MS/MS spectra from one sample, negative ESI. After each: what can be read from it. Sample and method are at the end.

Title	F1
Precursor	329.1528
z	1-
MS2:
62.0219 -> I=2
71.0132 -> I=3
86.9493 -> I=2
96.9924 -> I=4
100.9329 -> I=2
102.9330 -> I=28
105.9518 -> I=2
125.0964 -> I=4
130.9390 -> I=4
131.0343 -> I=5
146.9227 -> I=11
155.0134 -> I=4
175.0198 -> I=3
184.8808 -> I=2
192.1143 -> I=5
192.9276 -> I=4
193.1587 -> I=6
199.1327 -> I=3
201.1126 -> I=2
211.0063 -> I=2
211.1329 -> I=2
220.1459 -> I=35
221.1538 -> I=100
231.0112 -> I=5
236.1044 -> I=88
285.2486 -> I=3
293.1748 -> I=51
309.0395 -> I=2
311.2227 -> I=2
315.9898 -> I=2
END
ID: Tentative composition C17H26ClO4-. It comes off at 9.6 min. CE 35.
Peaks:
293.1748 = C17H25O4- (HCl lost)
221.1538 = C14H21O2-
220.1459 = C14H20O2-•
193.1587 = C13H21O-
131.0343 = C5H7O4-
125.0964 = C8H13O-
96.9924 = C4HO3-

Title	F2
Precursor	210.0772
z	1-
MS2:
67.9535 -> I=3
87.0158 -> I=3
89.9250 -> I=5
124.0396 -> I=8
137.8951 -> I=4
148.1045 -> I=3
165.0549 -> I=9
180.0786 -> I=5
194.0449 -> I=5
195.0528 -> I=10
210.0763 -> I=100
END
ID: [M-H]- of C10H13NO4; best candidate, uncertain: 3-tert-butyl-5-nitrobenzene-1,2-diol, CC(C)(C)c1cc([N+](=O)[O-])cc(O)c1O. It comes off at 9.7 min. CE 35.
Peaks:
210.0763 = precursor
195.0528 = C9H9NO4-•
194.0449 = C9H8NO4- (CH4 lost)
165.0549 = C9H9O3- (CH3NO lost)
124.0396 = C6H6NO2- (C4H6O2 lost)
Structure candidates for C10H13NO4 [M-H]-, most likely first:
3-tert-butyl-5-nitrobenzene-1,2-diol, CC(C)(C)c1cc([N+](=O)[O-])cc(O)c1O, p=0.60
something else, p=0.40

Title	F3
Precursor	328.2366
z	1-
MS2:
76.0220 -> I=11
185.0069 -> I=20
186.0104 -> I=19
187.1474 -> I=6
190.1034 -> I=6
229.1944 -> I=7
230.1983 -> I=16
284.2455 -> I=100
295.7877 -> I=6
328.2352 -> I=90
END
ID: Ion formula C22H31O2-; adduct and structure open. What was isolated is the M+1 isotope of that ion. It comes off at 9.7 min. CE 35.

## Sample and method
Organism or sample type: Homo sapiens
Acquired on: Thermo Fusion Tribrid Orbitrap
Preparation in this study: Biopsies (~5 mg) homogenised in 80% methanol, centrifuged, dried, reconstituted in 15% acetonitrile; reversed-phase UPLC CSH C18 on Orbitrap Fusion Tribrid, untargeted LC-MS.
Material: colon biopsy
Clinical group: ulcerative colitis
Treatment: after FMT-AID
This injection: sample source: Biopsy; factor: Post-FMT
Study: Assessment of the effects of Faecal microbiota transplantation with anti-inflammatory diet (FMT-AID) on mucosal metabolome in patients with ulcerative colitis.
